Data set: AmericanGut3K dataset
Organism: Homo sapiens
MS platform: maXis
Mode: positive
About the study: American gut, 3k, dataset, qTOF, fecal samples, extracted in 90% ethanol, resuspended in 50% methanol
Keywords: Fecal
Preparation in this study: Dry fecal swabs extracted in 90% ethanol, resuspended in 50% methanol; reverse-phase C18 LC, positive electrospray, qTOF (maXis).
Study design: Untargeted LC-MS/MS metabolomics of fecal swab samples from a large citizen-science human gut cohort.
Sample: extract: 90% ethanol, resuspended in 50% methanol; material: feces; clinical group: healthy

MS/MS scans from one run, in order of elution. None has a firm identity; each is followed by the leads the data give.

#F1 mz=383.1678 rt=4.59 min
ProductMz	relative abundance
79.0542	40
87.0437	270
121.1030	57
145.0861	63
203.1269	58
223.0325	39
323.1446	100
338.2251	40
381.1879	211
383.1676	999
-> Ion formula probably C17H28NaO8+.

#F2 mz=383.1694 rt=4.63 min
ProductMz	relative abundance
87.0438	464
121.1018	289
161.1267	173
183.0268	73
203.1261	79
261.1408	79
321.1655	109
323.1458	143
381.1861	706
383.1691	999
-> Ion formula probably C17H28NaO8+. A better scan would help confirm this.
Annotated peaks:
m/z 87.0438 C4H7O2+
m/z 121.1018 C9H13+
m/z 183.0268 C6H8NaO5+
m/z 203.1261 C10H19O4+
m/z 321.1655 C16H26NaO5+ (CH2O3 lost)
m/z 323.1458 C15H24NaO6+ (C2H4O2 lost)
m/z 383.1691 C17H28NaO8+ precursor

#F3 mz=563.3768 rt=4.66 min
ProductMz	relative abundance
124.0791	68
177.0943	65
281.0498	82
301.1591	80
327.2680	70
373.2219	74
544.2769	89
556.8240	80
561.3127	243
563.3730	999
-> The ion is C27H56NaO10+. Another ion of the same compound would help confirm this.

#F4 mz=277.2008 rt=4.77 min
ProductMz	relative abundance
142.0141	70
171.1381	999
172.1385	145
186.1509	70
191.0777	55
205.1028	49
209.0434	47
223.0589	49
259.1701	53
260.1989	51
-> Ion formula probably C14H29O5+.
Ranked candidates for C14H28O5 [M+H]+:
2-[2-(2-hydroxyethoxy)ethoxy]ethyl octanoate, CCCCCCCC(=O)OCCOCCOCCO (0.13)
other (0.87)
Annotated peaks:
m/z 171.1381 C10H19O2+

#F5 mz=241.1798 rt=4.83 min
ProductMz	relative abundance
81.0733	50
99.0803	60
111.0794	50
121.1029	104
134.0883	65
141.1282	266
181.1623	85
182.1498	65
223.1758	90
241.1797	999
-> Ion formula probably C14H25O3+.

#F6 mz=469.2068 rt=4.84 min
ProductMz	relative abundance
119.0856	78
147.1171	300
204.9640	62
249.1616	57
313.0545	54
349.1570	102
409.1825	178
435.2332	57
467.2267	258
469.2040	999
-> Ion formula probably C21H34NaO10+. A better scan would help confirm this.

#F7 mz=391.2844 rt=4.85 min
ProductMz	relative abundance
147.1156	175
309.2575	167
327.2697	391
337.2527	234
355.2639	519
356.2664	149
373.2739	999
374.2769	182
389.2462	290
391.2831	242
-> Tentatively 12-Ketolithocholic acid, CC(CCC(=O)O)C1CCC2C3CCC4CC(O)CCC4(C)C3CC(=O)C12C (C24H38O4, [M+H]+). Class: Steroids and steroid derivatives.
Ranked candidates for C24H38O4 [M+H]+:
12-Ketolithocholic acid, CC(CCC(=O)O)C1CCC2C3CCC4CC(O)CCC4(C)C3CC(=O)C12C (0.57)
CC(CCC(=O)O)C1CCC2C3CCC4CCCCC4(C)C3C(=O)C(O)C12C (0.07)
3beta-Hydroxy-11-oxo-5beta-cholan-24-oic Acid, CC(CCC(=O)O)C1CCC2C3CCC4CC(O)CCC4(C)C3C(=O)CC12C (0.04)
3a,7k-chenodeoxy-cholic-acid, CC(CCC(=O)O)C1CCC2C3C(=O)CC4CC(O)CCC4(C)C3CCC12C (0.04)
7beta-Hydroxy-12-oxo-5beta-cholan-24-oic Acid, CC(CCC(=O)O)C1CCC2C3C(O)CC4CCCCC4(C)C3CC(=O)C12C (0.04)
other (0.24)
Annotated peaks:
m/z 147.1156 C11H15+
m/z 309.2575 C23H33+ (CH6O4 lost)
m/z 327.2697 C23H35O+ (CH2O2 + H2O lost)
m/z 337.2527 C24H33O+ (3 H2O lost)
m/z 355.2639 C24H35O2+ (2 H2O lost)
m/z 373.2739 C24H37O3+ (H2O lost)
m/z 391.2831 C24H39O4+ precursor

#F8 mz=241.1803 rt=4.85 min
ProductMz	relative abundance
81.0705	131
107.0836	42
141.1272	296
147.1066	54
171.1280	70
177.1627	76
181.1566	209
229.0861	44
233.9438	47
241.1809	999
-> Ion formula probably C14H25O3+.

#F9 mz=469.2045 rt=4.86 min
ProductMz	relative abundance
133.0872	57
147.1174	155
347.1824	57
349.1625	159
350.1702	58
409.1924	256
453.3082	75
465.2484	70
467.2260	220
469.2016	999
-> Ion formula probably C21H34NaO10+. A better scan would help confirm this.

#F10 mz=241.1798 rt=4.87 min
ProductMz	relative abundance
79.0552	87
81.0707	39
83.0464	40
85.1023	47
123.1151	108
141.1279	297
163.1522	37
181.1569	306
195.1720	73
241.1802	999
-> The ion is C14H25O3+. A better scan would help confirm this.

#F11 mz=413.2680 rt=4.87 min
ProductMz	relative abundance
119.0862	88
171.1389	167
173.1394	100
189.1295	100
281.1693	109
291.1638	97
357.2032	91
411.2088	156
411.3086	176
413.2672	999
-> Ion formula probably C24H38NaO4+. A better scan would help confirm this.

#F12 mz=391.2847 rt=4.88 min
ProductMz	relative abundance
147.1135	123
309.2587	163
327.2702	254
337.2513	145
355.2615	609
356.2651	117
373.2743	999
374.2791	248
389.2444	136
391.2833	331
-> Tentatively 12-Ketolithocholic acid, CC(CCC(=O)O)C1CCC2C3CCC4CC(O)CCC4(C)C3CC(=O)C12C (C24H38O4, [M+H]+).
Ranked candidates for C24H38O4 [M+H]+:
12-Ketolithocholic acid, CC(CCC(=O)O)C1CCC2C3CCC4CC(O)CCC4(C)C3CC(=O)C12C (0.57)
CC(CCC(=O)O)C1CCC2C3CCC4CCCCC4(C)C3C(=O)C(O)C12C (0.07)
3beta-Hydroxy-11-oxo-5beta-cholan-24-oic Acid, CC(CCC(=O)O)C1CCC2C3CCC4CC(O)CCC4(C)C3C(=O)CC12C (0.04)
3a,7k-chenodeoxy-cholic-acid, CC(CCC(=O)O)C1CCC2C3C(=O)CC4CC(O)CCC4(C)C3CCC12C (0.04)
7beta-Hydroxy-12-oxo-5beta-cholan-24-oic Acid, CC(CCC(=O)O)C1CCC2C3C(O)CC4CCCCC4(C)C3CC(=O)C12C (0.04)
other (0.24)
Annotated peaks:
m/z 309.2587 C23H33+ (CH6O4 lost)
m/z 337.2513 C24H33O+ (3 H2O lost)
m/z 355.2615 C24H35O2+ (2 H2O lost)
m/z 373.2743 C24H37O3+ (H2O lost)
m/z 391.2833 C24H39O4+ precursor

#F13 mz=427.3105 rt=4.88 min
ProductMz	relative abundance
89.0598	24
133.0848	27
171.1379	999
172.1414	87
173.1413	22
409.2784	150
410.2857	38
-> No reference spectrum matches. Formula candidates: C22H43N4O2S+ 0.27.

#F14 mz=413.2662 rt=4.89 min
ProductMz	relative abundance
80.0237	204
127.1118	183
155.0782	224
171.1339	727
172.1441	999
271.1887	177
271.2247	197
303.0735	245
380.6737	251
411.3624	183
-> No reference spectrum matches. No confident formula. Low-mass fragments fit 127.1118 C8H15O+, 80.0237 C3H2N3+.

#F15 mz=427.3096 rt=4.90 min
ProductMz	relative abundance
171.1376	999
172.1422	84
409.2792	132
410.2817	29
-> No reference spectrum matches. Formula candidates: C22H43N4O2S+ 0.30.

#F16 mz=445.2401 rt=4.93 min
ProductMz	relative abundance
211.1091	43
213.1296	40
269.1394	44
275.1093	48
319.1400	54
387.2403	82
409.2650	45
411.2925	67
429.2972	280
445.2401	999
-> The ion is C20H38NaO9+. A better scan would help confirm this.

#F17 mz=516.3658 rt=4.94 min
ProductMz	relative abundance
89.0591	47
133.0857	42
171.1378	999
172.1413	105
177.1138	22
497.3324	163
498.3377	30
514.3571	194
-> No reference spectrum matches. Formula candidates: C31H50NO5+ 0.13.

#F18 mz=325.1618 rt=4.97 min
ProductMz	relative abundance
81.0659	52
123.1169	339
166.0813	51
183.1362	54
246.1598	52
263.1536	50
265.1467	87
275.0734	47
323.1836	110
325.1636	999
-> Ion formula probably C15H26NaO6+. A better scan would help confirm this.

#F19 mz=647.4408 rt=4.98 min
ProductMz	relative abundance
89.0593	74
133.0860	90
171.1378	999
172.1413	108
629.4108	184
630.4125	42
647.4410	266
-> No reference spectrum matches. No confident formula. Low-mass fragments fit 133.0860 C6H13O3+, 89.0593 C4H9O2+.

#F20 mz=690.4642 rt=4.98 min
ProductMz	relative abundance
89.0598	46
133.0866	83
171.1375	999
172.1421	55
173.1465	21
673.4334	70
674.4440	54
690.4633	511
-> [M+NH4]+ of C32H64O14, probably CCCCCCCC(=O)OCCOCCOCCOCCOCCOCCOCCOCCOCCOCCOCCOCCO. Class: Fatty Acyls.
Ranked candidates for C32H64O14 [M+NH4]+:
CCCCCCCC(=O)OCCOCCOCCOCCOCCOCCOCCOCCOCCOCCOCCOCCO (0.78)
other (0.22)
Annotated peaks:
m/z 89.0598 C4H9O2+ (*CCOCCO)
m/z 133.0866 C6H13O3+ (*CCOCCOCCO)
m/z 171.1375 C10H19O2+ (*CCOC(=O)CCCCCCC)
m/z 673.4334 C32H65O14+ (NH3 lost)
m/z 690.4633 C32H68NO14+ precursor

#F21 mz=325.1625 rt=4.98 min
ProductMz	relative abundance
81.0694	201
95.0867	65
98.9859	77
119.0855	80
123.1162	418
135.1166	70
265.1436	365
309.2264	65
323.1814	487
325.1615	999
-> Ion formula probably C15H26NaO6+. A better scan would help confirm this.
Annotated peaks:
m/z 81.0694 C6H9+
m/z 119.0855 C9H11+
m/z 123.1162 C9H15+
m/z 135.1166 C10H15+
m/z 265.1436 C15H21O4+ (H5NaO2 lost)
m/z 325.1615 C15H26NaO6+ precursor

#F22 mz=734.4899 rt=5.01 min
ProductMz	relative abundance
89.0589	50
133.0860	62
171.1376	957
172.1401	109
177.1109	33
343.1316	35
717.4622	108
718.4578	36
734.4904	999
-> [M+NH4]+ of C34H68O15, probably CCCCCCCC(=O)OCCOCCOCCOCCOCCOCCOCCOCCOCCOCCOCCOCCOCCO. Class: Fatty Acyls.
Ranked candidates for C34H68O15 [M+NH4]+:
CCCCCCCC(=O)OCCOCCOCCOCCOCCOCCOCCOCCOCCOCCOCCOCCOCCO (0.74)
CCCCC(CC)C(=O)OCCOCCOCCOCCOCCOCCOCCOCCOCCOCCOCCOCCOCCO (0.04)
other (0.22)
Annotated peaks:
m/z 89.0589 C4H9O2+ (*CCOCCO)
m/z 133.0860 C6H13O3+ (*CCOCCOCCO)
m/z 171.1376 C10H19O2+ (*CCOC(=O)CCCCCCC)
m/z 717.4622 C34H69O15+ (NH3 lost)
m/z 734.4904 C34H72NO15+ precursor

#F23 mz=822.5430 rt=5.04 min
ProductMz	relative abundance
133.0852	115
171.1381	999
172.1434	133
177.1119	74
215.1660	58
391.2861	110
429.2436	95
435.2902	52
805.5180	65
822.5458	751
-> Tentatively CCCCCCCC(=O)OCCOCCOCCOCCOCCOCCOCCOCCOCCOCCOCCOCCOCCOCCOCCO (C38H76O17, [M+NH4]+). Class: Fatty Acyls.
Ranked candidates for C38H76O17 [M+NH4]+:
CCCCCCCC(=O)OCCOCCOCCOCCOCCOCCOCCOCCOCCOCCOCCOCCOCCOCCOCCO (0.69)
CCCCC(CC)C(=O)OCCOCCOCCOCCOCCOCCOCCOCCOCCOCCOCCOCCOCCOCCOCCO (0.04)
other (0.27)
Annotated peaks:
m/z 133.0852 C6H13O3+
m/z 171.1381 C10H19O2+
m/z 177.1119 C8H17O4+
m/z 391.2861 C27H37NO+•
m/z 435.2902 C29H39O3+
m/z 805.5180 C38H77O17+ (NH3 lost)
m/z 822.5458 C38H80NO17+ precursor

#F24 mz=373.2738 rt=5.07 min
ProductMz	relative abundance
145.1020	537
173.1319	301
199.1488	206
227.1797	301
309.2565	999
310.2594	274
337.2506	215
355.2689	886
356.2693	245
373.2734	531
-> The ion is C24H37O3+.

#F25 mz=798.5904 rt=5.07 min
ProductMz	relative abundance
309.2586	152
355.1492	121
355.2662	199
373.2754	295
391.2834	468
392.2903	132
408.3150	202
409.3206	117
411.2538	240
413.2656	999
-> Ion formula probably C48H80NO8+. Another ion of the same compound would help confirm this.
Annotated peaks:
m/z 309.2586 C23H33+
m/z 355.1492 C28H19+
m/z 391.2834 C24H39O4+
m/z 392.2903 C24H40O4+•
m/z 411.2538 C26H35O4+
m/z 413.2656 C26H37O4+

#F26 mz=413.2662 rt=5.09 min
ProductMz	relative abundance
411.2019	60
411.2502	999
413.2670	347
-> Ion formula probably C24H38NaO4+. A better scan would help confirm this.

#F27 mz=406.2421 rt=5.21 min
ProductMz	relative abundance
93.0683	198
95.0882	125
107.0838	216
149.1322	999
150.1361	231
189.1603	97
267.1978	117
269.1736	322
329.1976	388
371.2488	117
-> Ion formula probably C19H36NO8+. A better scan would help confirm this.

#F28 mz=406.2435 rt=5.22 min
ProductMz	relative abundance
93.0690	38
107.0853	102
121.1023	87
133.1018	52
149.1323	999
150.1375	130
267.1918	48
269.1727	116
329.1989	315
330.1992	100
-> Ion formula probably C19H36NO8+. A better scan would help confirm this.
Annotated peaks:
m/z 107.0853 C8H11+
m/z 133.1018 C10H13+
m/z 149.1323 C11H17+
m/z 269.1727 C15H25O4+

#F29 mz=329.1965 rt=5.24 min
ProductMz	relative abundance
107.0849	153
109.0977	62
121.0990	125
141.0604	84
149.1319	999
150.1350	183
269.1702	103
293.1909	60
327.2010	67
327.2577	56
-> Ion formula probably C17H29O6+. A better scan would help confirm this.
Ranked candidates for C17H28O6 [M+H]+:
2-(1-adamantylmethoxy)-6-(hydroxymethyl)oxane-3,4,5-triol, OCC1OC(OCC23CC4CC(CC(C4)C2)C3)C(O)C(O)C1O (0.11)
other (0.89)
Annotated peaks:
m/z 107.0849 C8H11+
m/z 149.1319 C11H17+

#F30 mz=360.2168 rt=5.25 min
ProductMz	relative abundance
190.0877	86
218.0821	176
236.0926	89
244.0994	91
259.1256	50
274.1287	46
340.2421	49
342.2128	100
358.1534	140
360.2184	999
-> Ion formula probably C21H30NO4+.

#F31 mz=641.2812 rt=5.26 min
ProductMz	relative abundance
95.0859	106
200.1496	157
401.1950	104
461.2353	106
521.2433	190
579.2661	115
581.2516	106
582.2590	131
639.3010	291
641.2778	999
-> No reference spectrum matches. No confident formula. Low-mass fragments fit 95.0859 C7H11+.

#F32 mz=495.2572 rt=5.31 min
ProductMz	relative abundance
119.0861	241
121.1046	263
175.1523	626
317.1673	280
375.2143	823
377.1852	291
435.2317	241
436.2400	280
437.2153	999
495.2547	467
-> Ion formula probably C24H40NaO9+. A better scan would help confirm this.

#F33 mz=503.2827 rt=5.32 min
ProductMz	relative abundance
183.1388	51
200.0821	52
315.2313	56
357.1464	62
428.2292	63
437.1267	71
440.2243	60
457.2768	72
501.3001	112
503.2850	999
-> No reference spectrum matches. No confident formula. Precursor loses CH2O2 to 457.2768.

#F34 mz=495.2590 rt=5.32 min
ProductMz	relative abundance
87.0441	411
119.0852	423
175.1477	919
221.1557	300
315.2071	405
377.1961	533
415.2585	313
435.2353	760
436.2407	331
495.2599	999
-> Ion formula probably C26H39O9+.
